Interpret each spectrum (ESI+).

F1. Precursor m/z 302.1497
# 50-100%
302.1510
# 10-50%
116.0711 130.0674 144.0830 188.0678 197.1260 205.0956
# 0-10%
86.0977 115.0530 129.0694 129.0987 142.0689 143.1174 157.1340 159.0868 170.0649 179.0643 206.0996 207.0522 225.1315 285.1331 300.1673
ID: Low-mass fragments fit 143.1174 C7H15N2O+, 129.0694 C10H9+, 115.0530 C9H7+. No confident formula. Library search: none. Retention time: 1.8 min.

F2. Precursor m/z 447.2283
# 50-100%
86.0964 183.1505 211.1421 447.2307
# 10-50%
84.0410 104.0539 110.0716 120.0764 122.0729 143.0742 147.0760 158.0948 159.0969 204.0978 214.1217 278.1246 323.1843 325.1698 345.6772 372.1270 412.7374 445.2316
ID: Low-mass fragments fit 158.0948 C11H12N+, 147.0760 C5H11N2O3+, 86.0964 C5H12N+. Possible markers: 86.0964 (leucine or isoleucine immonium). No confident formula. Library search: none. Retention time: 1.7 min.

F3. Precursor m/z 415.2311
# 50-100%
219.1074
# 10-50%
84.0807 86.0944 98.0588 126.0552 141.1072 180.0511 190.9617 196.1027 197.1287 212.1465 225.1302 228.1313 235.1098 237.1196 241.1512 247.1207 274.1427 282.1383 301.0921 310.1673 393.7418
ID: Best ion formula, uncertain: C20H32N4NaO4+. Another ion of the same compound would help confirm this. Confidence 0.87. Retention time: 1.6 min.
Annotated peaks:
  84.0807 C5H10N+
  98.0588 C5H8NO+
  126.0552 C6H8NO2+
  180.0511 C8H8N2O3+•
  219.1074 C7H15N4O4+
  225.1302 C8H18N4NaO2+
  228.1313 C8H19N3NaO3+
  235.1098 C17H15O+
  237.1196 C10H18N2NaO3+
  241.1512 C10H22N2NaO3+
  247.1207 C17H15N2+
  274.1427 C16H20NO3+
  310.1673 C19H22N2O2+•

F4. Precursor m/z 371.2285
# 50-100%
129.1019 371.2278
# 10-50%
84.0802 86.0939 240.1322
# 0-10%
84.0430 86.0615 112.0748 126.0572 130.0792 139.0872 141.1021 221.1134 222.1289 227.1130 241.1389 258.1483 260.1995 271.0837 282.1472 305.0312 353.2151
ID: Best ion formula, uncertain: C17H31N4O5+. Confidence 0.84. Retention time: 1.6 min.
Annotated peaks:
  84.0802 C5H10N+
  112.0748 C6H10NO+
  129.1019 C6H13N2O+
  141.1021 C7H13N2O+
  227.1130 C9H15N4O3+
  240.1322 C11H18N3O3+
  258.1483 C16H20NO2+
  353.2151 C17H29N4O4+ (loss of H2O)
  371.2278 C17H31N4O5+ precursor

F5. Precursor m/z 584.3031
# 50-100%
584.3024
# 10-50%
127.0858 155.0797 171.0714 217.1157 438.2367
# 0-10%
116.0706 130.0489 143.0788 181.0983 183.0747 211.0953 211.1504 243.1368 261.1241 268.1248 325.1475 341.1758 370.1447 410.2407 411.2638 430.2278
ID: Ion C25H42N7O9+, likely [M+H]+ of C25H41N7O9; structure open. A better scan would help confirm this. Confidence 0.74. Retention time: 1.5 min.
Annotated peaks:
  116.0706 C5H10NO2+
  127.0858 C6H11N2O+
  130.0489 C5H8NO3+
  155.0797 C5H9N5O+•
  183.0747 C8H11N2O3+
  211.0953 C11H15O4+
  243.1368 C16H19O2+
  261.1241 C17H15N3+•
  268.1248 C7H18N5O6+
  341.1758 C10H25N6O7+
  370.1447 C13H20N7O6+
  430.2278 C18H32N5O7+
  438.2367 C23H30N6O3+•
  584.3024 C25H42N7O9+ precursor

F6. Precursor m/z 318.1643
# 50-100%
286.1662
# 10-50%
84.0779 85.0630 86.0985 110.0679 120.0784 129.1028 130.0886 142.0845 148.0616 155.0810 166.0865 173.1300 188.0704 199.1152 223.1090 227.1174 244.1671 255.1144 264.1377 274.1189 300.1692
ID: Best ion formula, uncertain: C13H24N3O6+. A better scan would help confirm this. Retention time: 1.8 min.

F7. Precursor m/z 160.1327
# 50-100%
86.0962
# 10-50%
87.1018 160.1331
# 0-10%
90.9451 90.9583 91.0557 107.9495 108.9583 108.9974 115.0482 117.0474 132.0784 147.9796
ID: The ion is C8H18NO2+. A better scan would help confirm this. Confidence 0.95. Retention time: 1.9 min.
Annotated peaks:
  86.0962 C5H12N+ (loss of C3H6O2)
  160.1331 C8H18NO2+ precursor

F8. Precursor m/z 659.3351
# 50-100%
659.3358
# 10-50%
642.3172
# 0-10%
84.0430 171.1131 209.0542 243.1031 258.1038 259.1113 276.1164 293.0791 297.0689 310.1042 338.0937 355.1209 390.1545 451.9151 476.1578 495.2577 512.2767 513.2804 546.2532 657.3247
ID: Ion C27H47N8O11+, likely [M+H]+ of C27H46N8O11; structure open. A better scan would help confirm this. Confidence 0.86. Retention time: 1.6 min.
Annotated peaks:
  209.0542 C9H9N2O4+
  258.1038 C5H16N5O7+
  310.1042 C14H12N7O2+
  512.2767 C21H42N3O11+
  546.2532 C26H36N5O8+
  659.3358 C27H47N8O11+ precursor

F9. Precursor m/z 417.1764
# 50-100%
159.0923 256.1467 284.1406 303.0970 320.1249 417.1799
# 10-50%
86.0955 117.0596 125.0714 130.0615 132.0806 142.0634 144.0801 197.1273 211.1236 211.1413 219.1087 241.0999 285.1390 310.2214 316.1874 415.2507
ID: Low-mass fragments fit 144.0801 C10H10N+, 132.0806 C9H10N+, 86.0955 C5H12N+. Possible markers: 86.0955 (leucine or isoleucine immonium). No confident formula. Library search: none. Retention time: 1.5 min.

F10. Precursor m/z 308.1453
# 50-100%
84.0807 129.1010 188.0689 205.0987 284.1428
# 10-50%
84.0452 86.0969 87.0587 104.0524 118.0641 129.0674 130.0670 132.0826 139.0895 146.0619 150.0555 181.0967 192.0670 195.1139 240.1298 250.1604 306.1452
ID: Low-mass fragments fit 118.0641 C8H8N+, 86.0969 C5H12N+, 84.0807 C5H10N+. Possible markers: 86.0969 (leucine or isoleucine immonium), 84.0807 (lysine or pipecolate immonium). No confident formula. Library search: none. Retention time: 1.5 min.

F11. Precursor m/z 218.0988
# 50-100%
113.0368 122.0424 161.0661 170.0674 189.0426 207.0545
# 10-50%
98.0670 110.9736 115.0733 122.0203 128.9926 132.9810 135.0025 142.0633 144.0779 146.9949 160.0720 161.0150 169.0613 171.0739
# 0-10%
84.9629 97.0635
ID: No confident formula. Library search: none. Retention time: 1.8 min.

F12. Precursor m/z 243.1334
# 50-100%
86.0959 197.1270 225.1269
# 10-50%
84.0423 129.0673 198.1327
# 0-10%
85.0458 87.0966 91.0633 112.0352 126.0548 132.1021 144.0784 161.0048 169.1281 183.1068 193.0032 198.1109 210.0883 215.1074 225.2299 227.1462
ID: Ion C11H19N2O4+, likely [M+H]+ of C11H18N2O4; structure open. A better scan would help confirm this. Confidence 0.89. Retention time: 1.9 min.
Annotated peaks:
  86.0959 C5H12N+
  132.1021 C6H14NO2+
  197.1270 C10H17N2O2+ (loss of CH2O2)
  198.1109 C10H16NO3+ (loss of CH3NO)
Possible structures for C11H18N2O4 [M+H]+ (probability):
  0.34 Pyroglutamylleucine, CC(C)CC(NC(=O)C1CCC(=O)N1)C(=O)O
  0.12 PyroglutamylIsoleucine, CCC(C)C(NC(=O)C1CCC(=O)N1)C(=O)O
  0.54 not listed

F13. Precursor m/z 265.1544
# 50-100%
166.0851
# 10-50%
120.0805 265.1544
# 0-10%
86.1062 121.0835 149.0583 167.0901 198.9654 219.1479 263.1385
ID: [M+H]+ of C14H20N2O3; a weak lead is 2-(5-aminopentanoylamino)-3-phenylpropanoic acid, NCCCCC(=O)NC(Cc1ccccc1)C(=O)O or something close to it. Confidence 0.51. Retention time: 1.7 min.
Annotated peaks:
  120.0805 C8H10N+
  149.0583 C9H9O2+
  166.0851 C9H12NO2+ (loss of C5H9NO)
  219.1479 C13H19N2O+ (loss of CH2O2)
  265.1544 C14H21N2O3+ precursor
Possible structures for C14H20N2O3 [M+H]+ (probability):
  0.23 2-(5-aminopentanoylamino)-3-phenylpropanoic acid, NCCCCC(=O)NC(Cc1ccccc1)C(=O)O
  0.11 2-(4-aminopentanoylamino)-3-phenylpropanoic acid, CC(N)CCC(=O)NC(Cc1ccccc1)C(=O)O
  0.04 2-[(4-amino-2-methylbutanoyl)amino]-3-phenylpropanoic acid, CC(CCN)C(=O)NC(Cc1ccccc1)C(=O)O
  0.62 not listed

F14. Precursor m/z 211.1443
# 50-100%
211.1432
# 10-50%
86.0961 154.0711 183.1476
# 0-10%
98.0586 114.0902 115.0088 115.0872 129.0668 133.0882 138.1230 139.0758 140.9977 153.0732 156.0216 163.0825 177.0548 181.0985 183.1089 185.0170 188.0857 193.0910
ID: Best ion formula, uncertain: C11H19N2O2+. Retention time: 1.6 min.

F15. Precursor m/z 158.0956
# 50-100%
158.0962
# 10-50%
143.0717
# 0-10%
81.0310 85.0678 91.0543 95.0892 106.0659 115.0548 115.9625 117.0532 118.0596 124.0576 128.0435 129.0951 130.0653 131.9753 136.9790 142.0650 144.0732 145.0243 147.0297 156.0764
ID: Ion C11H12N+, likely [M+H]+ of C11H11N; structure open. A better scan would help confirm this. Confidence 0.79. Retention time: 1.7 min.
Annotated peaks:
  91.0543 C7H7+ (loss of C4H5N)
  130.0653 C9H8N+ (loss of C2H4)
  142.0650 C10H8N+ (loss of CH4)
  143.0717 C10H9N+•
  158.0962 C11H12N+ precursor

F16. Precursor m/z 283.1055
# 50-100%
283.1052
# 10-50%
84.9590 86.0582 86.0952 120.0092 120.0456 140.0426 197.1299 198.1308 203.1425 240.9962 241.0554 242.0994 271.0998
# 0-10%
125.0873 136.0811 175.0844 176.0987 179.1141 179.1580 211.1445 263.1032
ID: The ion is C14H16N2NaO3+. Another ion of the same compound would help confirm this. Retention time: 1.6 min.

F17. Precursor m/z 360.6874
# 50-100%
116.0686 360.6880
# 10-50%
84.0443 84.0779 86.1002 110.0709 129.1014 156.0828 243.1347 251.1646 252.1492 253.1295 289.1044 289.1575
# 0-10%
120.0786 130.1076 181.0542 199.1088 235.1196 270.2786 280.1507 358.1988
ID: Low-mass fragments fit 84.0443 C4H6NO+. Possible markers: 84.0443 (glutamate or glutamine fragment). No confident formula. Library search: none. Retention time: 1.6 min.

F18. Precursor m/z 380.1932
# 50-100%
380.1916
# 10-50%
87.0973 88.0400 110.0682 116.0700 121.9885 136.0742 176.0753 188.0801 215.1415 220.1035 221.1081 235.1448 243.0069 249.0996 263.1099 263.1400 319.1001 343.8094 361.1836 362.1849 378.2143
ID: Best ion formula, uncertain: C17H26N5O5+. A better scan would help confirm this. Retention time: 1.8 min.

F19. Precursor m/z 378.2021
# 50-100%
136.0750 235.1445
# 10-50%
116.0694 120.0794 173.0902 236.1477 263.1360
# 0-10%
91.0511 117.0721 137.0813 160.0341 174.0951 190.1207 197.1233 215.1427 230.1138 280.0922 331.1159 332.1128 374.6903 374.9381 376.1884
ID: [M+H]+ of C19H27N3O5; a weak lead is Tyr-Val-Pro, CC(C)C(NC(=O)C(N)Cc1ccc(O)cc1)C(=O)N1CCCC1C(=O)O or something close to it. A better scan would help confirm this. Confidence 0.50. Retention time: 1.5 min.
Annotated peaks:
  116.0694 C5H10NO2+
  120.0794 C8H10N+
  136.0750 C8H10NO+
  160.0341 C4H6N3O4+
  215.1427 C15H19O+
  280.0922 C12H14N3O5+ (loss of C7H14)
Possible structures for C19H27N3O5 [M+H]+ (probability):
  0.20 Tyr-Val-Pro, CC(C)C(NC(=O)C(N)Cc1ccc(O)cc1)C(=O)N1CCCC1C(=O)O
  0.07 Val-Tyr-Pro, CC(C)C(N)C(=O)NC(Cc1ccc(O)cc1)C(=O)N1CCCC1C(=O)O
  0.73 not listed

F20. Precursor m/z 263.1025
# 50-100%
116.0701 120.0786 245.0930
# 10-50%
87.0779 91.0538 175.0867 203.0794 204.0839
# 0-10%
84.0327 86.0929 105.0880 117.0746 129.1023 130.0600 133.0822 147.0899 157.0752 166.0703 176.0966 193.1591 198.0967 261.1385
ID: Best ion formula, uncertain: C13H15N2O4+. A better scan would help confirm this. Retention time: 1.8 min.

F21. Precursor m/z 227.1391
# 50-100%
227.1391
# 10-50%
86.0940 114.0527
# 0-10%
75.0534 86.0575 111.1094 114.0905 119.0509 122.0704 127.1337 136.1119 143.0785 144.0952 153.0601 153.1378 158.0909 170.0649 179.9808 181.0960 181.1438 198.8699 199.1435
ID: The ion is C11H19N2O3+. Retention time: 1.7 min.

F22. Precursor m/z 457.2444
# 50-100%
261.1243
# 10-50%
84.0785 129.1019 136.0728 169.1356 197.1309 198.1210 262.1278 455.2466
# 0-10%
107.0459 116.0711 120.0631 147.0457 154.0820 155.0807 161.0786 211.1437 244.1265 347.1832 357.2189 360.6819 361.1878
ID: Best ion formula, uncertain: C24H33N4O5+. Confidence 0.60. Retention time: 1.6 min.
Annotated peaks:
  129.1019 C6H13N2O+
  154.0820 C3H12N3O4+
  155.0807 C7H11N2O2+
  197.1309 C15H17+
  211.1437 C11H19N2O2+
  261.1243 C17H15N3+•
  361.1878 C23H25N2O2+ (loss of CH8N2O3)
Possible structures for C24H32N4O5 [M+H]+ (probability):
  0.10 Mabetailiamide, CC(C)C1NC(=O)C2CCCN2C(=O)C(Cc2ccc(O)cc2)NC(=O)C2CCCN2C1=O
  0.04 tyrosylphenylalanyllysine, NCCCCC(NC(=O)C(Cc1ccccc1)NC(=O)C(N)Cc1ccc(O)cc1)C(=O)O
  0.86 not listed

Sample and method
Species named by the depositors: Homo sapiens
Mass spectrometer: maXis
Preparation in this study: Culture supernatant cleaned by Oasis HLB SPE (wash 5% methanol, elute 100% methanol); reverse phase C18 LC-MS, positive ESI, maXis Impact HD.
Material: culture supernatant
Extract: SPE, 100% methanol elution
Strain: Bifidobacterium breve JCP7499
Medium: reinforced clostridial medium
Setting: anaerobic
Method: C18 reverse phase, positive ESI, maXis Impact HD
Dataset: HMP cultures full set
